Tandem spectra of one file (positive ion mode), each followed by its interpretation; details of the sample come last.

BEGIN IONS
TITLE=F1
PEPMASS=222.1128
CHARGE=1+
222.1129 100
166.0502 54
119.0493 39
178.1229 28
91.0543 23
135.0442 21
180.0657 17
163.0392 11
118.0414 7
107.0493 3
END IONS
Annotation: Likely formula C12H15NO3 ([M+H]+, ion C12H16NO3+). Elutes at 9.9 min.
Peak formulas, by exact mass: 222.1129 C12H16NO3+ precursor; 180.0657 C9H10NO3+ (loss of C3H6); 178.1229 C11H16NO+ (loss of CO2); 166.0502 C8H8NO3+ (loss of C4H8); 163.0392 C9H7O3+ (loss of C3H9N); 135.0442 C8H7O2+ (loss of C4H9NO); 119.0493 C8H7O+; 118.0414 C8H6O+•; 107.0493 C7H7O+; 91.0543 C7H7+

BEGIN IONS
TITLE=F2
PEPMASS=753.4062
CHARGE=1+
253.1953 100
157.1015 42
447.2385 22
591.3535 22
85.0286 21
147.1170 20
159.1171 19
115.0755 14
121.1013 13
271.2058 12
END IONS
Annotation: Likely formula C39H60O14 ([M+H]+, ion C39H61O14+). Likely class: Steroids and steroid derivatives. Elutes at 10.1 min.
Peak formulas, by exact mass: 591.3535 C33H51O9+; 447.2385 C25H35O7+; 271.2058 C19H27O+; 253.1953 C19H25+; 159.1171 C12H15+; 157.1015 C12H13+; 147.1170 C11H15+; 121.1013 C9H13+; 115.0755 C6H11O2+; 85.0286 C4H5O2+

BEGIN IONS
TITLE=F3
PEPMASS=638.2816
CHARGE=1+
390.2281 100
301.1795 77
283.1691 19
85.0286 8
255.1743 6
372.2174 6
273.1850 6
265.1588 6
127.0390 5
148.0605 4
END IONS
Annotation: Best ion formula, uncertain: C31H44NO13+. Elutes at 9.8 min.
Peak formulas, by exact mass: 390.2281 C22H32NO5+; 372.2174 C22H30NO4+; 301.1795 C19H25O3+; 283.1691 C19H23O2+; 273.1850 C18H25O2+; 265.1588 C19H21O+; 255.1743 C18H23O+; 127.0390 C6H7O3+; 85.0286 C4H5O2+

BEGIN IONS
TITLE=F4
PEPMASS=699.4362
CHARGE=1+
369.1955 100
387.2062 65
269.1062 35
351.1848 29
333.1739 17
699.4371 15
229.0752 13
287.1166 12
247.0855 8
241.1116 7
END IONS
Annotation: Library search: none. Ranked ion formulas (unconfirmed): C39H65NaO7P+ 0.11. Elutes at 9.9 min.

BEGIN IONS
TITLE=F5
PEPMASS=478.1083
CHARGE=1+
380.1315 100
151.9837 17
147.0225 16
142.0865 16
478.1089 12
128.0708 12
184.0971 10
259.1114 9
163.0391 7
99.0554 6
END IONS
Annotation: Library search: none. No formula scored well. Losses from the precursor: H3PO4 to 380.1315. Small ions: 142.0865 C7H12NO2+, 128.0708 C6H10NO2+, 99.0554 C4H7N2O+. Elutes at 9.6 min.

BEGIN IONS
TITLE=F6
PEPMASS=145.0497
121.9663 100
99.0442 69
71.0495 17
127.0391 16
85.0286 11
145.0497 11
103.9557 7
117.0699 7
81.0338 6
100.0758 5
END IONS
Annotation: Composition C6H9O4+; not identified further. Elutes at 10.2 min.
Peak formulas, by exact mass: 145.0497 C6H9O4+ precursor; 127.0391 C6H7O3+ (loss of H2O); 99.0442 C5H7O2+ (loss of CH2O2); 85.0286 C4H5O2+ (loss of C2H4O2); 81.0338 C5H5O+ (loss of CH2O2 + H2O); 71.0495 C4H7O+ (loss of C2H2O3)

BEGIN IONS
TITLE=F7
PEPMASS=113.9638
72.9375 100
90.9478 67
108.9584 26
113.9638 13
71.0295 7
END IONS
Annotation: Probably not a sample metabolite as such: iron adduct ion, FeC2H4NO+. Elutes at 9.7 min.

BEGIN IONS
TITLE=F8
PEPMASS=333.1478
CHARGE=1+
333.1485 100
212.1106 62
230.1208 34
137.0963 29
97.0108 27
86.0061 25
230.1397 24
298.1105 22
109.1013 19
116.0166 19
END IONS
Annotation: Likely formula C14H24N2O5S ([M+H]+, ion C14H25N2O5S+). Likely class: Carboxylic acids and derivatives. Elutes at 9.0 min.
Ranked candidates for C14H24N2O5S [M+H]+: O=C(O)CCCCCCCC1NC(C(=O)NCC(=O)O)CS1 (in silico) 0.17; none of these 0.83
Peak formulas, by exact mass: 333.1485 C14H25N2O5S+ precursor; 298.1105 C14H20NO4S+ (loss of H2O + NH3); 230.1397 C11H20NO4+; 230.1208 C11H20NO2S+; 212.1106 C11H18NOS+; 137.0963 C9H13O+; 116.0166 C4H6NOS+; 109.1013 C8H13+; 97.0108 C5H5S+; 86.0061 C3H4NS+

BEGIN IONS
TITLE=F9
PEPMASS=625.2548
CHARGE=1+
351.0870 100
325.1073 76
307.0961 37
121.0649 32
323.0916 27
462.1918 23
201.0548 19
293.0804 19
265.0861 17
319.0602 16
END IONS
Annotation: [M+H]+ of C36H36N2O8; best candidate, uncertain: Grossamide or its isomer, COc1cc(C2Oc3c(OC)cc(C=CC(=O)NCCc4ccc(O)cc4)cc3C2C(=O)NCCc2ccc(O)cc2)ccc1O. Elutes at 9.7 min.
Ranked candidates for C36H36N2O8 [M+H]+: Grossamide or its isomer, COc1cc(C2Oc3c(OC)cc(C=CC(=O)NCCc4ccc(O)cc4)cc3C2C(=O)NCCc2ccc(O)cc2)ccc1O 0.53; COc1cc(C=C(C(=O)NCCc2ccc(O)cc2)C(=Cc2ccc(O)c(OC)c2)C(=O)NCCc2ccc(O)cc2)ccc1O 0.03; none of these 0.44
Peak formulas, by exact mass: 462.1918 C27H28NO6+; 351.0870 C20H15O6+; 325.1073 C19H17O5+; 323.0916 C19H15O5+; 319.0602 C19H11O5+; 307.0961 C19H15O4+; 293.0804 C18H13O4+; 265.0861 C17H13O3+; 201.0548 C12H9O3+; 121.0649 C8H9O+

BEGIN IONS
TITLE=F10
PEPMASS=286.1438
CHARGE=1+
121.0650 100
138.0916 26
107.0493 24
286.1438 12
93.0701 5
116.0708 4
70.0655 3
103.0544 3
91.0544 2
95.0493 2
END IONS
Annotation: Likely 3-(4-hydroxyphenyl)-N-[2-(4-hydroxyphenyl)ethyl]propanamide, O=C(CCc1ccc(O)cc1)NCCc1ccc(O)cc1 (C17H19NO3, [M+H]+). Likely class: Phenols. Elutes at 9.1 min.
Ranked candidates for C17H19NO3 [M+H]+: 3-(4-hydroxyphenyl)-N-[2-(4-hydroxyphenyl)ethyl]propanamide, O=C(CCc1ccc(O)cc1)NCCc1ccc(O)cc1 0.72; none of these 0.28
Peak formulas, by exact mass: 286.1438 C17H20NO3+ precursor; 138.0916 C8H12NO+ from *NCCc1ccc(O)cc1; 121.0650 C8H9O+ from *CCc1ccc(O)cc1; 116.0708 C5H10NO2+; 107.0493 C7H7O+ hydroxybenzyl; 93.0701 C7H9+

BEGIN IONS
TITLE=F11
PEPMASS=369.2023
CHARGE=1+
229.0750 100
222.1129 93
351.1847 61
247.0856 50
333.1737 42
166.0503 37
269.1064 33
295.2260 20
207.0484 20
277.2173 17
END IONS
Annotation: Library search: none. No formula scored well. Elutes at 9.9 min.

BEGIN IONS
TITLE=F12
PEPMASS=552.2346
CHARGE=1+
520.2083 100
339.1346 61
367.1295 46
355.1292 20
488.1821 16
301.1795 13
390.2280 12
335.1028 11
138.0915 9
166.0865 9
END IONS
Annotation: Likely formula C29H33N3O8 ([M+H]+, ion C29H34N3O8+). Likely class: Tetrapyrroles and derivatives. Elutes at 8.9 min.
Peak formulas, by exact mass: 520.2083 C28H30N3O7+ (loss of CH4O); 488.1821 C27H26N3O6+ (loss of C2H8O2); 367.1295 C20H19N2O5+; 355.1292 C19H19N2O5+; 339.1346 C19H19N2O4+; 335.1028 C19H15N2O4+; 301.1795 C19H25O3+; 166.0865 C9H12NO2+; 138.0915 C8H12NO+

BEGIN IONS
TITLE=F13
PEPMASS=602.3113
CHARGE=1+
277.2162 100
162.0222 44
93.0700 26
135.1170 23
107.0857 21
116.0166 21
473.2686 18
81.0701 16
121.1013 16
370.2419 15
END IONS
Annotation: Likely formula C28H47N3O9S ([M+H]+, ion C28H48N3O9S+). Likely class: Carboxylic acids and derivatives. Elutes at 9.9 min.
Peak formulas, by exact mass: 473.2686 C23H41N2O6S+; 370.2419 C20H36NO3S+; 277.2162 C18H29O2+; 162.0222 C5H8NO3S+; 135.1170 C10H15+; 121.1013 C9H13+; 116.0166 C4H6NOS+; 107.0857 C8H11+; 93.0700 C7H9+; 81.0701 C6H9+

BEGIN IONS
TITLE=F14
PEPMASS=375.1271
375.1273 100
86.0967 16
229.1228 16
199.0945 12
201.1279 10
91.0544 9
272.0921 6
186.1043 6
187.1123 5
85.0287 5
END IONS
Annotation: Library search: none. No formula scored well. Losses from the precursor: C6H8O6 to 199.0945. Small ions: 91.0544 C7H7+, 86.0967 C5H12N+, 85.0287 C4H5O2+. Commonly read as 91.0544 (benzyl or tropylium), 86.0967 (leucine or isoleucine immonium), though other structures fit. Elutes at 9.2 min.

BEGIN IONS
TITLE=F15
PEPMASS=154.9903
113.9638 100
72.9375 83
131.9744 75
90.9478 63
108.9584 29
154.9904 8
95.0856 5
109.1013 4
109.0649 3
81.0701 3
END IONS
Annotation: Likely inorganic or metal-containing ion. Elutes at 10.1 min.

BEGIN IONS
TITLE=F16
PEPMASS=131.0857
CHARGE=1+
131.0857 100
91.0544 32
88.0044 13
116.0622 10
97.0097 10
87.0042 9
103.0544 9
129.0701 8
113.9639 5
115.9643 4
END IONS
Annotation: Best ion formula, uncertain: C10H11+. Elutes at 9.5 min.
Peak formulas, by exact mass: 131.0857 C10H11+ precursor; 116.0622 C9H8+•; 103.0544 C8H7+ (loss of C2H4); 91.0544 C7H7+ (loss of C3H4)

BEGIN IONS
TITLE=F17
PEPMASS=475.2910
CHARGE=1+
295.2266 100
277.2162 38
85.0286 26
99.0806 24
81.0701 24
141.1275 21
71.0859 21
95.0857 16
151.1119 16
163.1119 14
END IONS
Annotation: Best ion formula, uncertain: C24H43O9+. Elutes at 9.6 min.
Peak formulas, by exact mass: 295.2266 C18H31O3+; 277.2162 C18H29O2+; 163.1119 C11H15O+; 151.1119 C10H15O+; 141.1275 C9H17O+; 99.0806 C6H11O+; 95.0857 C7H11+; 85.0286 C4H5O2+; 81.0701 C6H9+; 71.0859 C5H11+

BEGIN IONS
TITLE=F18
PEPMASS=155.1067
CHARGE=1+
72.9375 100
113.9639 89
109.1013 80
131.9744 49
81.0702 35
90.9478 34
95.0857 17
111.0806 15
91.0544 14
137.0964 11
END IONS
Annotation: Likely formula C9H14O2 ([M+H]+, ion C9H15O2+). Some main peaks are unassigned, so the spectrum may be mixed. Elutes at 9.9 min.

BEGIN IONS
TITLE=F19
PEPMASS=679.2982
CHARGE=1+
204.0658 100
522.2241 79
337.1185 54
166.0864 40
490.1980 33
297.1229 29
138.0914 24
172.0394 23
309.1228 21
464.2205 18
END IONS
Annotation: [M+H]+ of C35H42N4O10; best candidate, uncertain: Hv-NCC-1, COC(=O)C1C(=O)c2c([nH]c(Cc3[nH]c(C=O)c(C)c3CCO)c2C)C1c1[nH]c(CC2NC(=O)C(C(O)CO)=C2C)c(C)c1CCC(=O)O. Likely class: Tetrapyrroles and derivatives. Elutes at 8.9 min.
Ranked candidates for C35H42N4O10 [M+H]+: Hv-NCC-1, COC(=O)C1C(=O)c2c([nH]c(Cc3[nH]c(C=O)c(C)c3CCO)c2C)C1c1[nH]c(CC2NC(=O)C(C(O)CO)=C2C)c(C)c1CCC(=O)O 0.56; none of these 0.44
Peak formulas, by exact mass: 522.2241 C28H32N3O7+; 490.1980 C27H28N3O6+; 337.1185 C19H17N2O4+; 309.1228 C18H17N2O3+; 297.1229 C17H17N2O3+; 204.0658 C11H10NO3+; 172.0394 C10H6NO2+; 166.0864 C9H12NO2+; 138.0914 C8H12NO+

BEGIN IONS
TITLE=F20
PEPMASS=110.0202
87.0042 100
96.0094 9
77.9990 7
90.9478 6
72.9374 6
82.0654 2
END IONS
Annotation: Probably not a sample metabolite as such: magnesium adduct ion, MgC2H4N3O+. This scan alone may not settle the call. Elutes at 9.6 min.

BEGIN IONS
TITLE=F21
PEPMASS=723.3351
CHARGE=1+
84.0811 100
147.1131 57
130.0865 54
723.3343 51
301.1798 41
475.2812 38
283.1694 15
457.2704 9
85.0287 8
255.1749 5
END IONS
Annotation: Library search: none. Ranked ion formulas (unconfirmed): C35H51N2O14+ 0.15. Small ions: 147.1131 C6H15N2O2+, 130.0865 C6H12NO2+, 85.0287 C4H5O2+, 84.0811 C5H10N+. Commonly read as 84.0811 (lysine or pipecolate immonium), though other structures fit. Elutes at 9.0 min.

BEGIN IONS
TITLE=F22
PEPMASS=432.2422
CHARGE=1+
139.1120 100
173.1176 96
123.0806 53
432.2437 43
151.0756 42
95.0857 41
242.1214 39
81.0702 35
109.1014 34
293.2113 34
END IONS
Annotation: Best ion formula, uncertain: C21H38NO6S+. This scan alone may not settle the call. Elutes at 9.2 min.
Peak formulas, by exact mass: 432.2437 C21H38NO6S+ precursor; 293.2113 C18H29O3+; 242.1214 C12H20NO2S+; 173.1176 C9H17O3+; 151.0756 C9H11O2+; 139.1120 C9H15O+; 123.0806 C8H11O+; 109.1014 C8H13+; 95.0857 C7H11+; 81.0702 C6H9+

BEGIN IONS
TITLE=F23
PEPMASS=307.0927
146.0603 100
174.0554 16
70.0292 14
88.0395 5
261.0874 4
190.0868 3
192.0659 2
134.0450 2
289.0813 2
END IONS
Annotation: [M+H]+ of C14H14N2O6; best candidate, uncertain: 2-oxindole-3-acetyl-aspartic acid, O=C(O)CC(NC(=O)CC1C(=O)Nc2ccccc21)C(=O)O. Likely class: Carboxylic acids and derivatives. Elutes at 9.4 min.
Ranked candidates for C14H14N2O6 [M+H]+: 2-oxindole-3-acetyl-aspartic acid, O=C(O)CC(NC(=O)CC1C(=O)Nc2ccccc21)C(=O)O 0.68; none of these 0.32
Peak formulas, by exact mass: 261.0874 C13H13N2O4+ (loss of CH2O2); 174.0554 C10H8NO2+; 146.0603 C9H8NO+; 88.0395 C3H6NO2+; 70.0292 C3H4NO+

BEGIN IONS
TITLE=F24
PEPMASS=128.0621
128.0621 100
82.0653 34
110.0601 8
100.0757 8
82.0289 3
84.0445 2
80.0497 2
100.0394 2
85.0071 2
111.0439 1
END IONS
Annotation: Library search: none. No formula scored well. Elutes at 9.8 min.

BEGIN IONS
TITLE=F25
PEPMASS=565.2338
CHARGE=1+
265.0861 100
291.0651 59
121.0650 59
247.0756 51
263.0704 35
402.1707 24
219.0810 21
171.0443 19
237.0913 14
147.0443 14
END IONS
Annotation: [M+H]+ of C34H32N2O6; best candidate, uncertain: O=C(C=Cc1ccc2c(c1)C(C(=O)NCCc1ccc(O)cc1)C(c1ccc(O)cc1)O2)NCCc1ccc(O)cc1. Likely class: 2-arylbenzofuran flavonoids. Elutes at 9.9 min.
Ranked candidates for C34H32N2O6 [M+H]+: O=C(C=Cc1ccc2c(c1)C(C(=O)NCCc1ccc(O)cc1)C(c1ccc(O)cc1)O2)NCCc1ccc(O)cc1 0.69; none of these 0.31
Peak formulas, by exact mass: 402.1707 C25H24NO4+; 291.0651 C18H11O4+; 265.0861 C17H13O3+; 263.0704 C17H11O3+; 247.0756 C17H11O2+; 237.0913 C16H13O2+; 219.0810 C16H11O+; 171.0443 C11H7O2+; 147.0443 C9H7O2+; 121.0650 C8H9O+

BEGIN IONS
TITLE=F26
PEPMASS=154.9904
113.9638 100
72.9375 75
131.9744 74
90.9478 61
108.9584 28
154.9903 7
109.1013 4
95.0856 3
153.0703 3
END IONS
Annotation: Likely inorganic or metal-containing ion. Elutes at 9.8 min.

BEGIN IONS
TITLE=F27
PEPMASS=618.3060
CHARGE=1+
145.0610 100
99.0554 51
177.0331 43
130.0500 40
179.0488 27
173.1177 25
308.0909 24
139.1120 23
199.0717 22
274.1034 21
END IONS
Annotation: Best ion formula, uncertain: C28H48N3O10S+. Likely class: Carboxylic acids and derivatives. This scan alone may not settle the call. Elutes at 9.7 min.
Peak formulas, by exact mass: 274.1034 C10H16N3O6+; 199.0717 C8H11N2O4+; 173.1177 C9H17O3+; 145.0610 C5H9N2O3+; 139.1120 C9H15O+; 130.0500 C5H8NO3+; 99.0554 C4H7N2O+

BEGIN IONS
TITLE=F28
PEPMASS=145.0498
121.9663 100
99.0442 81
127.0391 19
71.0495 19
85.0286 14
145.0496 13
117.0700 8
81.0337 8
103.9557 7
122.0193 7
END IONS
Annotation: Composition C6H9O4+; not identified further. Elutes at 9.5 min.
Peak formulas, by exact mass: 145.0496 C6H9O4+ precursor; 127.0391 C6H7O3+ (loss of H2O); 99.0442 C5H7O2+ (loss of CH2O2); 85.0286 C4H5O2+ (loss of C2H4O2); 81.0337 C5H5O+ (loss of CH2O2 + H2O); 71.0495 C4H7O+ (loss of C2H2O3)

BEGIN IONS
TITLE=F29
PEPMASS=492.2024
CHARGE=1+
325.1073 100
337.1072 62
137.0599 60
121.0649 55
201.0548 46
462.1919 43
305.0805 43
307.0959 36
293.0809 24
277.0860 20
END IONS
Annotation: [M+H]+ of C28H29NO7; best candidate, uncertain: COc1cc(C2Oc3c(OC)cc(C=CC(=O)NCCc4ccc(O)cc4)cc3C2CO)ccc1O. Likely class: 2-arylbenzofuran flavonoids. Elutes at 9.6 min.
Ranked candidates for C28H29NO7 [M+H]+: COc1cc(C2Oc3c(OC)cc(C=CC(=O)NCCc4ccc(O)cc4)cc3C2CO)ccc1O 0.53; none of these 0.47
Peak formulas, by exact mass: 462.1919 C27H28NO6+ (loss of CH2O); 337.1072 C20H17O5+; 325.1073 C19H17O5+; 307.0959 C19H15O4+; 305.0805 C19H13O4+; 293.0809 C18H13O4+; 277.0860 C18H13O3+; 201.0548 C12H9O3+; 137.0599 C8H9O2+; 121.0649 C8H9O+

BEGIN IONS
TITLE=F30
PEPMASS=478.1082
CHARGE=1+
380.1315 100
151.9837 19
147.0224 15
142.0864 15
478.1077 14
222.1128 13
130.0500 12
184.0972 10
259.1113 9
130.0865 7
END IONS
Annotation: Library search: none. No formula scored well. Losses from the precursor: H3PO4 to 380.1315. Small ions: 142.0864 C7H12NO2+, 130.0865 C6H12NO2+, 130.0500 C5H8NO3+. Elutes at 10.0 min.

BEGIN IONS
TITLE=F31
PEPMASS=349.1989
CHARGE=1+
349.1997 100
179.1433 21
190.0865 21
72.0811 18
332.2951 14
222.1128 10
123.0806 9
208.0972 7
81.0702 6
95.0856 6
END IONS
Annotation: Best ion formula, uncertain: C18H30NaO5+. This scan alone may not settle the call. Elutes at 9.8 min.
Peak formulas, by exact mass: 349.1997 C18H30NaO5+ precursor; 179.1433 C12H19O+; 123.0806 C8H11O+; 95.0856 C7H11+; 81.0702 C6H9+

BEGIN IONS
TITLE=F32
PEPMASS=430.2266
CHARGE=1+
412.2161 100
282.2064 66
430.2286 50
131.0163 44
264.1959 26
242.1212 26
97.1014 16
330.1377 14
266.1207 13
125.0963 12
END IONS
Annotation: Likely formula C21H35NO6S ([M+H]+, ion C21H36NO6S+). Elutes at 9.5 min.
Peak formulas, by exact mass: 430.2286 C21H36NO6S+ precursor; 412.2161 C21H34NO5S+ (loss of H2O); 330.1377 C15H24NO5S+; 282.2064 C16H28NO3+; 266.1207 C14H20NO2S+; 264.1959 C16H26NO2+; 242.1212 C12H20NO2S+; 131.0163 C5H7O2S+; 125.0963 C8H13O+; 97.1014 C7H13+

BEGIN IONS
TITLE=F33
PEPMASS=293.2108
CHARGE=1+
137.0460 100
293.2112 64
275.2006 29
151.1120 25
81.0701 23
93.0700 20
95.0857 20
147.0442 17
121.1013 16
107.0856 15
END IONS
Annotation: Composition C18H29O3+; not identified further. Likely class: Fatty Acyls. Elutes at 9.0 min.
Peak formulas, by exact mass: 293.2112 C18H29O3+ precursor; 275.2006 C18H27O2+ (loss of H2O); 151.1120 C10H15O+; 147.0442 C9H7O2+; 121.1013 C9H13+; 107.0856 C8H11+; 95.0857 C7H11+; 93.0700 C7H9+; 81.0701 C6H9+

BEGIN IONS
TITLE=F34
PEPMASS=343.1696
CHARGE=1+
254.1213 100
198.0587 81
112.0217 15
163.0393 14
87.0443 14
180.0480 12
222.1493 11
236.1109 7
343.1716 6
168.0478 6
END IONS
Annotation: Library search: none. Ranked ion formulas (unconfirmed): C16H27N2O4S+ 0.18. Small ions: 87.0443 C4H7O2+. Elutes at 9.0 min.

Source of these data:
Organism or sample type: Solanum lycopersicum
Mass spectrometer: Q Exactive
Sample: method: Scherzo column, positive ESI, Q Exactive; material: Locular Tissue; extract: methanol-water (1:1)
Dataset: Tomato Endophyte Positive Mode
Keywords: Tomato, Endophyte
